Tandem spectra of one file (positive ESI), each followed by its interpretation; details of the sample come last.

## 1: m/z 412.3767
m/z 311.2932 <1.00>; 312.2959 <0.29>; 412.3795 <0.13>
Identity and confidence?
Best ion formula, uncertain: C25H50NO3+. (p = 0.74). Retention time: 9.4 min.
Peak formulas, by exact mass: 311.2932: C20H39O2+ (loss of C5H11NO) | 412.3795: C25H50NO3+ (precursor)
Candidates for C25H50NO3 [M]+, with the chance of each: 2-(4-methylmorpholin-4-ium-4-yl)ethyl octadecanoate, CCCCCCCCCCCCCCCCCC(=O)OCC[N+]1(C)CCOCC1, p=24% | something else, p=76%

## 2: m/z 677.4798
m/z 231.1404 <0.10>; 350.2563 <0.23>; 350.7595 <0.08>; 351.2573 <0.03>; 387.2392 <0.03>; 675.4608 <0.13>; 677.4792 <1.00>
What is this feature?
Likely formula C34H70O11 ([M+Na]+, ion C34H70NaO11+). This ion alone may not settle the call. (p = 0.88). Retention time: 9.6 min.
Peak formulas, by exact mass: 231.1404: C15H19O2+ | 387.2392: C18H36NaO7+ | 677.4792: C34H70NaO11+ (precursor)

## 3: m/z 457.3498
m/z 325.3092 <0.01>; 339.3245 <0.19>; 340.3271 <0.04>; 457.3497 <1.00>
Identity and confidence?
Best ion formula, uncertain: C24H50NaO6+. This ion alone may not settle the call. (p = 0.73). Retention time: 9.7 min.
Peak formulas, by exact mass: 339.3245: C22H43O2+ (loss of C2H7NaO4) | 457.3497: C24H50NaO6+ (precursor)

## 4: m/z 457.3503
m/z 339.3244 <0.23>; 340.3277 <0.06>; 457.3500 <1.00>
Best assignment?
Best ion formula, uncertain: C24H50NaO6+. This ion alone may not settle the call. (p = 0.73). Retention time: 9.7 min.
Peak formulas, by exact mass: 339.3244: C22H43O2+ (loss of C2H7NaO4) | 457.3500: C24H50NaO6+ (precursor)

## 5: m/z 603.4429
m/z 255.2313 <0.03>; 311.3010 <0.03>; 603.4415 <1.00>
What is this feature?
Likely formula C31H64O9 ([M+Na]+, ion C31H64NaO9+). A better scan would help confirm this. (p = 0.77). Retention time: 9.9 min.
Peak formulas, by exact mass: 255.2313: C16H31O2+ | 603.4415: C31H64NaO9+ (precursor)
Candidates for C31H64O9 [M+Na]+, with the chance of each: CCCCCCCCCCCCCOCCOCCOCCOCCOCCOCCOCCOCCOCC, p=12% | CCCCCCCCCCCCCCCOCCOCCOCCOCCOCCOCCOCCOCCO, p=4% | CCCCCCCCCCCCOCC(C)OCC(C)OCC(C)OCCOCCOCCOCCOCCO, p=3% | something else, p=81%

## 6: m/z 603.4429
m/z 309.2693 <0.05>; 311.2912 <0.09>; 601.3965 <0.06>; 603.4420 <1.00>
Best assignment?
Best ion formula, uncertain: C31H64NaO9+. A better scan would help confirm this. Retention time: 9.9 min.

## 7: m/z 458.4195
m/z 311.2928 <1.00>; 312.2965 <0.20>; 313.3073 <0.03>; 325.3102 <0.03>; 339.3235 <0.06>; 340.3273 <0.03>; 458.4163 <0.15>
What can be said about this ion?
Formula candidates: C27H56NO4+ (score 0.63, explains 72%). Assuming C27H56NO4+: fragments: 339.3235 C22H43O2+, 311.2928 C20H39O2+. Retention time: 9.9 min.

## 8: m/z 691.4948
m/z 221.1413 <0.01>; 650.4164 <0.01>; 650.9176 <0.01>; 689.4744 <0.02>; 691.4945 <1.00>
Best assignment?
Best ion formula, uncertain: C35H72NaO11+. A better scan would help confirm this. Retention time: 10.0 min.

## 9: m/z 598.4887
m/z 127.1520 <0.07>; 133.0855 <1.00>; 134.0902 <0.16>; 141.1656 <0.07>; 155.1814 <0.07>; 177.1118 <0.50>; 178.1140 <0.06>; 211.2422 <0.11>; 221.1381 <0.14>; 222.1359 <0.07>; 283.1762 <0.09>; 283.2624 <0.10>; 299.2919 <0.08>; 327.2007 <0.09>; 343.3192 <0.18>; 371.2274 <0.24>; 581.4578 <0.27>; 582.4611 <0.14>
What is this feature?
Tentatively CCCCCCCCCCCCCCCOCCOCCOCCOCCOCCOCCOCCOCCO or a related isomer (C31H64O9, [M+NH4]+). Likely class: Organooxygen compounds. (p = 0.51). Retention time: 10.1 min.
Peak formulas, by exact mass: 211.2422: C15H31+ | 222.1359: C9H20NO5+ | 283.1762: C12H27O7+ | 283.2624: C18H35O2+ | 299.2919: C19H39O2+ | 327.2007: C14H31O8+ | 371.2274: C16H35O9+ | 581.4578: C31H65O9+ (loss of NH3) | 582.4611: C30H64NO9+ (loss of CH4)
Candidates for C31H64O9 [M+NH4]+, with the chance of each: CCCCCCCCCCCCCCCOCCOCCOCCOCCOCCOCCOCCOCCO, p=41% | something else, p=59%

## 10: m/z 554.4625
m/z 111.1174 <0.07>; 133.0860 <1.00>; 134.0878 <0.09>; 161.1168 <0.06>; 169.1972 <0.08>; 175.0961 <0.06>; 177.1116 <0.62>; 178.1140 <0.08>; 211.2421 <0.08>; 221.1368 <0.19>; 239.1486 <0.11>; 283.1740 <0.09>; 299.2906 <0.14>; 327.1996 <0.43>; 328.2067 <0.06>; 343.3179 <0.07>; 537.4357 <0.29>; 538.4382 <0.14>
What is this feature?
Tentatively CCCCCCCCCCCCCCCOCCOCCOCCOCCOCCOCCOCCO or a related isomer (C29H60O8, [M+NH4]+). Likely class: Organooxygen compounds. (p = 0.54). Retention time: 10.1 min.
Peak formulas, by exact mass: 111.1174: C8H15+ | 161.1168: C8H17O3+ | 175.0961: C8H15O4+ | 211.2421: C15H31+ | 239.1486: C10H23O6+ | 283.1740: C12H27O7+ | 327.1996: C14H31O8+ | 537.4357: C29H61O8+ (loss of NH3)
Candidates for C29H60O8 [M+NH4]+, with the chance of each: CCCCCCCCCCCCCCCOCCOCCOCCOCCOCCOCCOCCO, p=54% | something else, p=46%

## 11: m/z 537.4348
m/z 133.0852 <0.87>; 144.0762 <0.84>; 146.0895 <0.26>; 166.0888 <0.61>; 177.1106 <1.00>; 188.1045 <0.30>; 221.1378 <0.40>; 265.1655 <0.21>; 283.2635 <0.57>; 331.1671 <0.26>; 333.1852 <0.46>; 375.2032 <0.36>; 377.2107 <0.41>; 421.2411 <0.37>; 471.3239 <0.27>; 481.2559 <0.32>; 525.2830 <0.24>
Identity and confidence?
Likely formula C29H60O8 ([M+H]+, ion C29H61O8+). (p = 0.71). Retention time: 10.1 min.
Peak formulas, by exact mass: 265.1655: C12H25O6+ | 283.2635: C18H35O2+
Candidates for C29H60O8 [M+H]+, with the chance of each: CCCCCCCCCCCCCCCOCCOCCOCCOCCOCCOCCOCCO, p=44% | CCCCCCCCCCCCCOCC(C)OCC(C)OCCOCCOCCOCCOCCO, p=4% | something else, p=52%

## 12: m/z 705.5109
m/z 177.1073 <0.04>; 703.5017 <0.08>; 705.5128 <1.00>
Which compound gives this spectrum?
Ion formula C36H74NaO11+; adduct and structure open. This ion alone may not settle the call. Retention time: 10.4 min.

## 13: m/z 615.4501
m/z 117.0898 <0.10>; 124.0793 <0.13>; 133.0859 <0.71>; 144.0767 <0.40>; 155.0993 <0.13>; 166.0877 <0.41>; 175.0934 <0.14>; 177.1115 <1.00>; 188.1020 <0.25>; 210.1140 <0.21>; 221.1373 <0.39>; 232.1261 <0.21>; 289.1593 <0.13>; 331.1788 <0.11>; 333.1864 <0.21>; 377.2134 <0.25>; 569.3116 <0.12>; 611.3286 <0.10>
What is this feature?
Likely formula C32H64O9 ([M+Na]+, ion C32H64NaO9+). Likely class: Fatty Acyls. This ion alone may not settle the call. (p = 0.83). Retention time: 10.9 min.
Peak formulas, by exact mass: 117.0898: C6H13O2+ | 331.1788: C16H27O7+

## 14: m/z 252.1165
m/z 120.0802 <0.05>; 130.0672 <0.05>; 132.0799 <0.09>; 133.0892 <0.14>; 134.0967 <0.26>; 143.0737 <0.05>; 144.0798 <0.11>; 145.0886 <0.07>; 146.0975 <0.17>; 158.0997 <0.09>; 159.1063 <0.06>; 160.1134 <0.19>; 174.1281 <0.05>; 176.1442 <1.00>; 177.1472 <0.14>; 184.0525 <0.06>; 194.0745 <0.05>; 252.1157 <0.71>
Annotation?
Formula candidates: C12H18N3OS+ (score 0.41, explains 91%). Retention time: 14.2 min.

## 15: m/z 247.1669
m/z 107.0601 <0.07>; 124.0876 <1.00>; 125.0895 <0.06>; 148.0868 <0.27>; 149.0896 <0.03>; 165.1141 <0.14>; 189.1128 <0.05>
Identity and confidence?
Best ion formula, uncertain: C12H19N6+. (p = 0.74). Retention time: 14.2 min.
Peak formulas, by exact mass: 107.0601: C6H7N2+ (loss of C6H12N4) | 124.0876: C6H10N3+ (loss of C6H9N3) | 148.0868: C8H10N3+ (loss of C4H9N3) | 165.1141: C8H13N4+ (loss of C4H6N2) | 189.1128: C10H13N4+ (loss of C2H6N2)

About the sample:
Organism listed for the study: Homo sapiens
MS platform: maXis
This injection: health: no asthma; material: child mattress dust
Dataset: Mattress Dust
